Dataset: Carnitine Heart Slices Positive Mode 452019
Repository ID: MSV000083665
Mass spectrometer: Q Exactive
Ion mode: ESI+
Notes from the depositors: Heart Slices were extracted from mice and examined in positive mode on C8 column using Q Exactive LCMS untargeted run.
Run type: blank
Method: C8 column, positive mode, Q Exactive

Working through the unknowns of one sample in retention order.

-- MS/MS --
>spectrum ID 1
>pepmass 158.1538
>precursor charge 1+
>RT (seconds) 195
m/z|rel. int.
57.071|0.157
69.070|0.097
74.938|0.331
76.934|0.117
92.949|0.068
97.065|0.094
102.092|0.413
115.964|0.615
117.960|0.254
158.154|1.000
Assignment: Tentative composition C9H20NO+. This spectrum alone may not be enough to confirm it.

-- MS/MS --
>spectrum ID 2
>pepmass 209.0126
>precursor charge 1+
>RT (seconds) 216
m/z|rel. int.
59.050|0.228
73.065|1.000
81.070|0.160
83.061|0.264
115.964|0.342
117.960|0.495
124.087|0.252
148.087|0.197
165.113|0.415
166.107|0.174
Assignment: Small ions: 73.065 C4H9O+, 59.050 C3H7O+.

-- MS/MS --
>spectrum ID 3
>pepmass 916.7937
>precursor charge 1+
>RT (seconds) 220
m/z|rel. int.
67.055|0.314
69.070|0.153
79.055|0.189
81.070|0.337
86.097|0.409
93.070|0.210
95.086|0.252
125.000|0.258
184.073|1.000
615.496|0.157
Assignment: Small ions: 95.086 C7H11+, 93.070 C7H9+, 86.097 C5H12N+, 81.070 C6H9+, 79.055 C6H7+, 69.070 C5H9+, 67.055 C5H7+.

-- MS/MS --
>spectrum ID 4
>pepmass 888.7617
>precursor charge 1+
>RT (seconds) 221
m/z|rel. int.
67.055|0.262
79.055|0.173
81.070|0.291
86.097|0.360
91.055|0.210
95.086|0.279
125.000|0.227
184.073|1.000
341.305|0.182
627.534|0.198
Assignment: Small ions: 95.086 C7H11+, 91.055 C7H7+, 86.097 C5H12N+, 81.070 C6H9+, 79.055 C6H7+, 67.055 C5H7+. Often a marker: 91.055 (benzyl or tropylium); isomers are possible.

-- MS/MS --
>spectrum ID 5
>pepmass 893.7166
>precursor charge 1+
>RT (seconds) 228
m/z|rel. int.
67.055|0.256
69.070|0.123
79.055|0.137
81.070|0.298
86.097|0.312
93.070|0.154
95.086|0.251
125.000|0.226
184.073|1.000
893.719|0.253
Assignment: Small ions: 95.086 C7H11+, 93.070 C7H9+, 86.097 C5H12N+, 81.070 C6H9+, 79.055 C6H7+, 69.070 C5H9+, 67.055 C5H7+.

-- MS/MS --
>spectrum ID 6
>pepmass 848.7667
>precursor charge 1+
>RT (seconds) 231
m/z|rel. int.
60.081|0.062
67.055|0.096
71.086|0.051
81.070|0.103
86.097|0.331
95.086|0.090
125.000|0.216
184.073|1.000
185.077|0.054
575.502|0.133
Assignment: Small ions: 95.086 C7H11+, 86.097 C5H12N+, 81.070 C6H9+, 71.086 C5H11+, 67.055 C5H7+, 60.081 C3H10N+.

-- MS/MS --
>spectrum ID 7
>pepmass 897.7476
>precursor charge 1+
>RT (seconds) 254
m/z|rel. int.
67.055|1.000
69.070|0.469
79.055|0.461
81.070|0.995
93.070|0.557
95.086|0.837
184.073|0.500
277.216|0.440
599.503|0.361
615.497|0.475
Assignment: Small ions: 95.086 C7H11+, 93.070 C7H9+, 81.070 C6H9+, 79.055 C6H7+, 69.070 C5H9+, 67.055 C5H7+.

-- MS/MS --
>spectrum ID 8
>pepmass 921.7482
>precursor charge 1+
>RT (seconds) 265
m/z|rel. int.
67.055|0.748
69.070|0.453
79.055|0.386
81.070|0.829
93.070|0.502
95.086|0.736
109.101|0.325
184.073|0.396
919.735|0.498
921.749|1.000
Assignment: Small ions: 109.101 C8H13+, 95.086 C7H11+, 93.070 C7H9+, 81.070 C6H9+, 79.055 C6H7+, 69.070 C5H9+, 67.055 C5H7+.

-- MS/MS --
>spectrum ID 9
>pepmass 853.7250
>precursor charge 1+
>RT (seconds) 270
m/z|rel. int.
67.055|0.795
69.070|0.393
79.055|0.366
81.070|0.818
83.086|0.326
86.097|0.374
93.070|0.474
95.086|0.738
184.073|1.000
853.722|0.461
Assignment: Small ions: 95.086 C7H11+, 93.070 C7H9+, 86.097 C5H12N+, 83.086 C6H11+, 81.070 C6H9+, 79.055 C6H7+, 69.070 C5H9+, 67.055 C5H7+.

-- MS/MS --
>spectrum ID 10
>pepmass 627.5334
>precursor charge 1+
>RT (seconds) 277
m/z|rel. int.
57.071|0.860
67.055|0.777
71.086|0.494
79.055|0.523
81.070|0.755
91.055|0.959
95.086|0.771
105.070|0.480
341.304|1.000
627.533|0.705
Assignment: Tentative composition C41H71O4+.
Assigned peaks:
57.071: C4H9+
67.055: C5H7+
71.086: C5H11+
79.055: C6H7+
81.070: C6H9+
91.055: C7H7+
95.086: C7H11+
105.070: C8H9+
627.533: C41H71O4+ precursor

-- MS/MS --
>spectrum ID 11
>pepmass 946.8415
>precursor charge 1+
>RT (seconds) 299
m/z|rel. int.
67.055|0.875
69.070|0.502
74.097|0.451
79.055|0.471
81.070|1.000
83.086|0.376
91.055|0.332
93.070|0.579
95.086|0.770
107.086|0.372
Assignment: Small ions: 107.086 C8H11+, 95.086 C7H11+, 93.070 C7H9+, 91.055 C7H7+, 83.086 C6H11+, 81.070 C6H9+, 79.055 C6H7+, 74.097 C4H12N+, 69.070 C5H9+, 67.055 C5H7+. Often a marker: 91.055 (benzyl or tropylium); isomers are possible.

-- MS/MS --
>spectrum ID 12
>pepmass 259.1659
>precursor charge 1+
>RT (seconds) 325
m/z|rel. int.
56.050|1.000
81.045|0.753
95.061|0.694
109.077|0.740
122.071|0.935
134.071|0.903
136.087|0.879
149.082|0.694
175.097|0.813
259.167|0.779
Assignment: Small ions: 136.087 C7H10N3+, 134.071 C7H8N3+, 122.071 C6H8N3+, 109.077 C6H9N2+, 95.061 C5H7N2+, 81.045 C4H5N2+, 56.050 C3H6N+.

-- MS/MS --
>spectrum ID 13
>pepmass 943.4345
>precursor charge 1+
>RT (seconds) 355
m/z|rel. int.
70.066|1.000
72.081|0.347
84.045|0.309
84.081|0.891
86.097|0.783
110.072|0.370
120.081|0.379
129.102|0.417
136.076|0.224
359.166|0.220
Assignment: Small ions: 120.081 C8H10N+, 110.072 C5H8N3+, 86.097 C5H12N+, 84.081 C5H10N+, 84.045 C4H6NO+, 72.081 C4H10N+, 70.066 C4H8N+. Often a marker: 120.081 (phenylalanine immonium), 110.072 (histidine immonium), 84.081 (lysine or pipecolate immonium); isomers are possible.

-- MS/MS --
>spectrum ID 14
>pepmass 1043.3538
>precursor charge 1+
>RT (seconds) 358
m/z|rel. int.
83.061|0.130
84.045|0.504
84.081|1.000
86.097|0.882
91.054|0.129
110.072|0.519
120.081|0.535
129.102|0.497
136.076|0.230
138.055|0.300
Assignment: Small ions: 136.076 C8H10NO+, 120.081 C8H10N+, 110.072 C5H8N3+, 91.054 C7H7+, 86.097 C5H12N+, 84.081 C5H10N+, 84.045 C4H6NO+, 83.061 C4H7N2+. Often a marker: 136.076 (tyrosine immonium), 120.081 (phenylalanine immonium), 110.072 (histidine immonium); isomers are possible.

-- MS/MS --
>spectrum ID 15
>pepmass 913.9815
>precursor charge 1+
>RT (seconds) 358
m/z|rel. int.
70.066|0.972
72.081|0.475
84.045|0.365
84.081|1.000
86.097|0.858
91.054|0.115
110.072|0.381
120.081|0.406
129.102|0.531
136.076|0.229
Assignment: Small ions: 120.081 C8H10N+, 110.072 C5H8N3+, 91.054 C7H7+, 86.097 C5H12N+, 84.081 C5H10N+, 84.045 C4H6NO+, 72.081 C4H10N+, 70.066 C4H8N+. Often a marker: 120.081 (phenylalanine immonium), 110.072 (histidine immonium), 84.081 (lysine or pipecolate immonium); isomers are possible.
